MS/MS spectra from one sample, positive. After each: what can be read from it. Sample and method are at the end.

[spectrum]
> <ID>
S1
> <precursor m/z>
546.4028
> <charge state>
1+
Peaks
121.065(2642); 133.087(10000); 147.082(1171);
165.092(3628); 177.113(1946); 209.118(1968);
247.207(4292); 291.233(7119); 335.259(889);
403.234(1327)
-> Tentatively CCCCCCCCCc1ccc(OCCOCCOCCOCCOCCOCCOCCO)cc1 or a related isomer (C29H52O8, [M+NH4]+). (p = 0.51). RT = 7.3 min.
Assigned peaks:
- m/z 121.065 C8H9O+
- m/z 147.082 C10H11O+
- m/z 165.092 C10H13O2+
- m/z 209.118 C12H17O3+
- m/z 247.207 C17H27O+
- m/z 291.233 C19H31O2+
- m/z 403.234 C20H35O8+
Possible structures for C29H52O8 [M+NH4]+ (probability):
- 21% CCCCCCCCCc1ccc(OCCOCCOCCOCCOCCOCCOCCO)cc1
- 17% CCCCCCC(C)(C)c1ccc(OCCOCCOCCOCCOCCOCCOCCO)cc1
- 62% not listed

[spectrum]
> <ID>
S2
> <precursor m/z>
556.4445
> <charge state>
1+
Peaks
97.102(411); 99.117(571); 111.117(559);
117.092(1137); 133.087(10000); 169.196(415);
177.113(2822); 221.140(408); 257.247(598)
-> Tentatively Octaethylene glycol monododecyl ether, CCCCCCCCCCCCOCCOCCOCCOCCOCCOCCOCCOCCO or a related isomer (C28H58O9, [M+NH4]+). Likely class: Organooxygen compounds. (p = 0.70). RT = 7.3 min.
Assigned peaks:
- m/z 97.102 C7H13+
- m/z 99.117 C7H15+
- m/z 111.117 C8H15+
- m/z 117.092 C6H13O2+
- m/z 133.087 C6H13O3+
- m/z 169.196 C12H25+
- m/z 177.113 C8H17O4+
Possible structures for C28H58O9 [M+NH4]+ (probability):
- 70% Octaethylene glycol monododecyl ether, CCCCCCCCCCCCOCCOCCOCCOCCOCCOCCOCCOCCO
- 30% not listed

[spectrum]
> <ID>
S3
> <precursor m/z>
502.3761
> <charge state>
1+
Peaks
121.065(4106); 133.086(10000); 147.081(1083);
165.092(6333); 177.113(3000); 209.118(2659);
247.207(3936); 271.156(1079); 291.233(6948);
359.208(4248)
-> Tentatively CCCCCCCCCc1ccc(OCCOCCOCCOCCOCCOCCO)cc1 or a related isomer (C27H48O7, [M+NH4]+). Likely class: Benzene and substituted derivatives. (p = 0.52). RT = 7.4 min.
Assigned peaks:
- m/z 121.065 C8H9O+
- m/z 147.081 C10H11O+
- m/z 165.092 C10H13O2+
- m/z 209.118 C12H17O3+
- m/z 247.207 C17H27O+
- m/z 271.156 C14H23O5+
- m/z 359.208 C18H31O7+
Possible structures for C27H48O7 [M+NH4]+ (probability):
- 37% CCCCCCCCCc1ccc(OCCOCCOCCOCCOCCOCCO)cc1
- 29% CCCCCCC(C)(C)c1ccc(OCCOCCOCCOCCOCCOCCO)cc1
- 4% CCC(C)CCC(CC)c1ccc(OCCOCCOCCOCCOCCOCCO)cc1
- 30% not listed

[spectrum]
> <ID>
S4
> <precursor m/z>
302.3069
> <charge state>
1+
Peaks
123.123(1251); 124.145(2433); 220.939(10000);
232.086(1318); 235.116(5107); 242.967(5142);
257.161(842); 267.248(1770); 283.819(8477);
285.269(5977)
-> Best ion formula, uncertain: C18H40NO2+. Some main peaks are unassigned, so the spectrum may be mixed. RT = 7.4 min

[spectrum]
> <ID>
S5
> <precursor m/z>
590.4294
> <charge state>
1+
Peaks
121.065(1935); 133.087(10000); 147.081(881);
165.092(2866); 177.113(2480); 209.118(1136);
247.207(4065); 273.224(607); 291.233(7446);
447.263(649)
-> Tentatively CCCCCCCCCc1ccc(OCCOCCOCCOCCOCCOCCOCCOCCO)cc1 or a related isomer (C31H56O9, [M+NH4]+). (p = 0.52). RT = 7.4 min.
Assigned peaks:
- m/z 121.065 C8H9O+
- m/z 147.081 C10H11O+
- m/z 165.092 C10H13O2+
- m/z 209.118 C12H17O3+
- m/z 247.207 C17H27O+
- m/z 291.233 C19H31O2+
Possible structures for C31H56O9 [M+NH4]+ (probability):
- 29% CCCCCCCCCc1ccc(OCCOCCOCCOCCOCCOCCOCCOCCO)cc1
- 4% CCC(C)CCC(CC)c1ccc(OCCOCCOCCOCCOCCOCCOCCOCCO)cc1
- 4% CCCCCCC(C)(C)c1ccc(OCCOCCOCCOCCOCCOCCOCCOCCO)cc1
- 3% CCCCC(CCCC)c1ccc(OCCOCCOCCOCCOCCOCCOCCOCCO)cc1
- 60% not listed

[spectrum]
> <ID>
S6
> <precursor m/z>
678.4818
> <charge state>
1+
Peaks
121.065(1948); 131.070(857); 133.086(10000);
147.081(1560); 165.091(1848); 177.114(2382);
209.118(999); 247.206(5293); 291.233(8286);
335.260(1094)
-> Tentatively CCCCCCCCCc1ccc(OCCOCCOCCOCCOCCOCCOCCOCCOCCOCCO)cc1 or a related isomer (C35H64O11, [M+NH4]+). (p = 0.52). RT = 7.5 min.
Assigned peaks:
- m/z 121.065 C8H9O+
- m/z 131.070 C6H11O3+
- m/z 133.086 C6H13O3+
- m/z 147.081 C10H11O+
- m/z 165.091 C10H13O2+
- m/z 177.114 C8H17O4+
- m/z 209.118 C12H17O3+
- m/z 247.206 C17H27O+
- m/z 291.233 C19H31O2+
- m/z 335.260 C21H35O3+
Possible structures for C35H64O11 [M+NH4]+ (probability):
- 34% CCCCCCCCCc1ccc(OCCOCCOCCOCCOCCOCCOCCOCCOCCOCCO)cc1
- 6% CC(C)CC(C)CC(C)c1ccc(OCCOCCOCCOCCOCCOCCOCCOCCOCCOCCO)cc1
- 6% CCC(C)CCC(CC)c1ccc(OCCOCCOCCOCCOCCOCCOCCOCCOCCOCCO)cc1
- 4% CCCCCCC(C)(C)c1ccc(OCCOCCOCCOCCOCCOCCOCCOCCOCCOCCO)cc1
- 3% CC(C)CCCCCCc1ccc(OCCOCCOCCOCCOCCOCCOCCOCCOCCOCCO)cc1
- 47% not listed

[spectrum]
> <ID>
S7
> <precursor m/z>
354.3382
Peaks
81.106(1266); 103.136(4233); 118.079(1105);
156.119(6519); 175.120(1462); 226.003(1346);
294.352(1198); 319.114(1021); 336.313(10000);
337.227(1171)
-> Best ion formula, uncertain: C22H44NO2+. This scan alone may not settle the call. Some main peaks are unassigned, so the spectrum may be mixed. RT = 7.5 min

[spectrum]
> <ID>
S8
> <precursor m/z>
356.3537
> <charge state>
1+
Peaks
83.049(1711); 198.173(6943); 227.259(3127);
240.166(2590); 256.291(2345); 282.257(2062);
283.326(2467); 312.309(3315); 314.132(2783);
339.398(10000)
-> Best ion formula, uncertain: C22H46NO2+. Some main peaks are unassigned, so the spectrum may be mixed. RT = 7.6 min

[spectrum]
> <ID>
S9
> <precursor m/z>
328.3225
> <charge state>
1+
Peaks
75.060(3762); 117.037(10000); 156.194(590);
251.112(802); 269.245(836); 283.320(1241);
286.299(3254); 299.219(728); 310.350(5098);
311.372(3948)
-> Best ion formula, uncertain: C20H42NO2+. Some main peaks are unassigned, so the spectrum may be mixed. RT = 7.7 min

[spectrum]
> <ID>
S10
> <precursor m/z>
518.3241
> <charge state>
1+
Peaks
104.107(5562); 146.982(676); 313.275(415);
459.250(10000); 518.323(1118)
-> Probably LPC 16:0, C24H50NO7P, as [M+Na]+. (p = 0.73). RT = 7.7 min.
Assigned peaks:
- m/z 104.107 C5H14NO+
- m/z 146.982 C2H5NaO4P+
- m/z 313.275 C19H37O3+
- m/z 459.250 C21H41NaO7P+ (loss of C3H9N)
- m/z 518.323 C24H50NNaO7P+ (precursor)

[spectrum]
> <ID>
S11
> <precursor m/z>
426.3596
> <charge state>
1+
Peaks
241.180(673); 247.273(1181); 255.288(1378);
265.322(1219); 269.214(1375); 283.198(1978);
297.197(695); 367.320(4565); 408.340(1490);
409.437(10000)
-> Best ion formula, uncertain: C25H48NO4+. This scan alone may not settle the call. Some main peaks are unassigned, so the spectrum may be mixed. RT = 7.7 min

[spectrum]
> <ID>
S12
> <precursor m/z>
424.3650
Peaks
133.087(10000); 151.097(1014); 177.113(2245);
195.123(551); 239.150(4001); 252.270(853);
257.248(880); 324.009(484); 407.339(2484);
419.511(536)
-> Tentatively Laureth-5, CCCCCCCCCCCCOCCOCCOCCOCCOCCO or a related isomer (C22H46O6, [M+NH4]+). (p = 0.62). RT = 7.7 min.
Assigned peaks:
- m/z 151.097 C6H15O4+
- m/z 195.123 C8H19O5+
- m/z 239.150 C10H23O6+
- m/z 407.339 C22H47O6+ (loss of NH3)
Possible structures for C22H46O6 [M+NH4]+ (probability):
- 62% Laureth-5, CCCCCCCCCCCCOCCOCCOCCOCCOCCO
- 38% not listed

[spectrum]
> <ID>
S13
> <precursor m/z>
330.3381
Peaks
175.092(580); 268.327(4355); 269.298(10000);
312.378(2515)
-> Best ion formula, uncertain: C20H44NO2+. This scan alone may not settle the call. Some main peaks are unassigned, so the spectrum may be mixed. RT = 7.7 min

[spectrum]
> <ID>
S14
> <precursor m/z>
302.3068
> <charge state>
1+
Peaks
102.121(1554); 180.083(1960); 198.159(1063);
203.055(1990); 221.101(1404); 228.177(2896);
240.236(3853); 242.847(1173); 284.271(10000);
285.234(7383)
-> Composition C18H40NO2+; not identified further. Some main peaks are unassigned, so the spectrum may be mixed. RT = 7.8 min

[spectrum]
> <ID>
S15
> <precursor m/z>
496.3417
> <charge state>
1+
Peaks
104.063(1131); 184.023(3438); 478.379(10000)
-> Composition C24H51NO7P+; not identified further. This scan alone may not settle the call. Some main peaks are unassigned, so the spectrum may be mixed. RT = 7.8 min

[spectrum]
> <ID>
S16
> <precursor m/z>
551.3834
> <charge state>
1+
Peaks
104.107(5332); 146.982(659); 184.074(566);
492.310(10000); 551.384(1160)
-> Best ion formula, uncertain: C32H52N2NaO4+. This ion alone may not settle the call. (p = 0.78). RT = 7.8 min.
Assigned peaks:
- m/z 104.107 C5H14NO+
- m/z 184.074 C10H11NNaO+
- m/z 492.310 C29H43NNaO4+ (loss of C3H9N)
- m/z 551.384 C32H52N2NaO4+ (precursor)

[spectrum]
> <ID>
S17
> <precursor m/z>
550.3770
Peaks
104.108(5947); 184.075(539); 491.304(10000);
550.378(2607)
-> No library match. No confident formula. Neutral losses: C3H9N to 491.304. Fragments with one fitting formula: 104.108 C5H14NO+. Commonly read as 104.108 (choline), though other structures fit. RT = 8.0 min

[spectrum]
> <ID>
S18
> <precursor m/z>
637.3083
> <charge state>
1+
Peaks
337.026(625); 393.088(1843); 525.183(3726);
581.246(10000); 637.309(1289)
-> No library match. Formula candidates: C28H46N4NaO11+ 0.34. Neutral losses: C4H8 to 581.246. RT = 8.1 min

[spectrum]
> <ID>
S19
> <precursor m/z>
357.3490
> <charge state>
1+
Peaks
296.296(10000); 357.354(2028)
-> C21H45N2O2+; most likely C21H44N2O2 as [M+H]+. No structure assigned. (p = 0.85). RT = 8.1 min.
Assigned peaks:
- m/z 296.296 C19H38NO+ (loss of C2H7NO)
Possible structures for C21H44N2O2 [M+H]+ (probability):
- 15% 3-(hexadecanoylamino)-N,N-dimethylpropan-1-amine oxide, CCCCCCCCCCCCCCCC(=O)NCCC[N+](C)(C)[O-]
- 7% N-[3-(2-hydroxyethylamino)propyl]hexadecanamide, CCCCCCCCCCCCCCCC(=O)NCCCNCCO
- 78% not listed

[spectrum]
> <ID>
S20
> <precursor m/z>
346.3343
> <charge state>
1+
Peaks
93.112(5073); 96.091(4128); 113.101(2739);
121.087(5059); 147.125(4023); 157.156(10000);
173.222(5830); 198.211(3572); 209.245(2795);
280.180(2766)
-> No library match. No confident formula. Fragments with one fitting formula: 121.087 C5H13O3+. RT = 8.2 min

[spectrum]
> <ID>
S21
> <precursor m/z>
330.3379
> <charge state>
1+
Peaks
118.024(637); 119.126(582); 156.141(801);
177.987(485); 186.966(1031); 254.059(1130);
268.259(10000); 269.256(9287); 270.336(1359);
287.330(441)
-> Best ion formula, uncertain: C20H44NO2+. Some main peaks are unassigned, so the spectrum may be mixed. RT = 8.3 min

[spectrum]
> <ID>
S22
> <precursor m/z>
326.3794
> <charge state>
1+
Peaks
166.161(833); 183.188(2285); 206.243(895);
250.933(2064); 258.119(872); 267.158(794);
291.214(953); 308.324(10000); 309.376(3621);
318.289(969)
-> Best ion formula, uncertain: C22H48N+. Some main peaks are unassigned, so the spectrum may be mixed. RT = 8.3 min

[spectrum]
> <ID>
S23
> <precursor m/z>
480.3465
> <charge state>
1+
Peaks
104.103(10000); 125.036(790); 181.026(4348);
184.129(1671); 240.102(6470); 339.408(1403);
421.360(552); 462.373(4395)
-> Composition C24H51NO6P+; not identified further. Some main peaks are unassigned, so the spectrum may be mixed. RT = 8.3 min

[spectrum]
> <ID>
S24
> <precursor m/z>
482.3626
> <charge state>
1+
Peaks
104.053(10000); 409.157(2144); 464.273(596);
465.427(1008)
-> Composition C24H53NO6P+; not identified further. This scan alone may not settle the call. Some main peaks are unassigned, so the spectrum may be mixed. RT = 8.4 min

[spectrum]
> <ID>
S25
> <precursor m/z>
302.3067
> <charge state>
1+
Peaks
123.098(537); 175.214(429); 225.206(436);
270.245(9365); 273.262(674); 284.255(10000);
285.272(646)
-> Composition C18H40NO2+; not identified further. Some main peaks are unassigned, so the spectrum may be mixed. RT = 8.4 min

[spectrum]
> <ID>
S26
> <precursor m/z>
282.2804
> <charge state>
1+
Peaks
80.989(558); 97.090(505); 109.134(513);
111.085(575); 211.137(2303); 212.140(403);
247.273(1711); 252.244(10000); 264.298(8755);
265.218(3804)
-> Best ion formula, uncertain: C18H36NO+. This scan alone may not settle the call. Some main peaks are unassigned, so the spectrum may be mixed. RT = 8.4 min

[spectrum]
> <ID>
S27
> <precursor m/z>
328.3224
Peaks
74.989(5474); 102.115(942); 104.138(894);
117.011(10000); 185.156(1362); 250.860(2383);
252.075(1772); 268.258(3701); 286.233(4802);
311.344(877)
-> Best ion formula, uncertain: C20H42NO2+. Some main peaks are unassigned, so the spectrum may be mixed. RT = 8.4 min

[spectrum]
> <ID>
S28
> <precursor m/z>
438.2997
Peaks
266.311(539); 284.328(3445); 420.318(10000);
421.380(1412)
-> Composition C21H45NO6P+; not identified further. This scan alone may not settle the call. Some main peaks are unassigned, so the spectrum may be mixed. RT = 8.5 min

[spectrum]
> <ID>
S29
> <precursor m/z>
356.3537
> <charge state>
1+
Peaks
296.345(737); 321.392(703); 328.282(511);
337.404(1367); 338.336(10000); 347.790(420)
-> Best ion formula, uncertain: C22H46NO2+. Some main peaks are unassigned, so the spectrum may be mixed. RT = 8.5 min

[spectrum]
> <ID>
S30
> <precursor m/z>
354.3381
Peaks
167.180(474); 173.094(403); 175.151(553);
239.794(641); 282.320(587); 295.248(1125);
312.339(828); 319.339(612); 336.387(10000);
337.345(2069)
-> Best ion formula, uncertain: C22H44NO2+. Some main peaks are unassigned, so the spectrum may be mixed. RT = 8.5 min

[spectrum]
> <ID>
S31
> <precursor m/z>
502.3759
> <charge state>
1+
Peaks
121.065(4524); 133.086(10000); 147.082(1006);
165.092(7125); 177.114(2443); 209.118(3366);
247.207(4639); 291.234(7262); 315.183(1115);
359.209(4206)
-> Tentatively CCCCCCCCCc1ccc(OCCOCCOCCOCCOCCOCCO)cc1 or a related isomer (C27H48O7, [M+NH4]+). (p = 0.51). RT = 8.5 min.
Assigned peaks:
- m/z 121.065 C8H9O+
- m/z 147.082 C10H11O+
- m/z 165.092 C10H13O2+
- m/z 209.118 C12H17O3+
- m/z 247.207 C17H27O+
- m/z 359.209 C18H31O7+
Possible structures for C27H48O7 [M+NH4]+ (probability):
- 37% CCCCCCCCCc1ccc(OCCOCCOCCOCCOCCOCCO)cc1
- 29% CCCCCCC(C)(C)c1ccc(OCCOCCOCCOCCOCCOCCO)cc1
- 4% CCC(C)CCC(CC)c1ccc(OCCOCCOCCOCCOCCOCCO)cc1
- 30% not listed

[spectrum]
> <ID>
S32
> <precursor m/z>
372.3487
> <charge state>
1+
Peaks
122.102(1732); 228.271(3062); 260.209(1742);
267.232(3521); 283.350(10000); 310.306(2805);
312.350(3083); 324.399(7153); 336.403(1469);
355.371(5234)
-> Best ion formula, uncertain: C22H46NO3+. Some main peaks are unassigned, so the spectrum may be mixed. RT = 8.5 min

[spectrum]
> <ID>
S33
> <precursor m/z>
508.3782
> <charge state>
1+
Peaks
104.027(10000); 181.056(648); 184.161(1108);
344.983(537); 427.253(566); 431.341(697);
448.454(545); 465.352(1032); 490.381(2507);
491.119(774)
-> Best ion formula, uncertain: C26H55NO6P+. (p = 0.80). RT = 8.6 min

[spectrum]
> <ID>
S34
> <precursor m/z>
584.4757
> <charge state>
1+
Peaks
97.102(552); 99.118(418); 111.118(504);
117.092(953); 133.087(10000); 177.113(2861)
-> Tentatively CCCCCCCCCCCCCCOCCOCCOCCOCCOCCOCCOCCOCCO or a related isomer (C30H62O9, [M+NH4]+). (p = 0.56). RT = 8.7 min.
Assigned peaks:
- m/z 97.102 C7H13+
- m/z 99.118 C7H15+
- m/z 111.118 C8H15+
- m/z 117.092 C6H13O2+
- m/z 133.087 C6H13O3+
- m/z 177.113 C8H17O4+
Possible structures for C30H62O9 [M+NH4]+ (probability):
- 56% CCCCCCCCCCCCCCOCCOCCOCCOCCOCCOCCOCCOCCO
- 44% not listed

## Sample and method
Species: Homo sapiens
Acquired on: LTQ Orbitrap Velos
Time: 48 h
Treatment: viral protein orf9c plasmid
Strain: HEK293T
Material: cells
Title: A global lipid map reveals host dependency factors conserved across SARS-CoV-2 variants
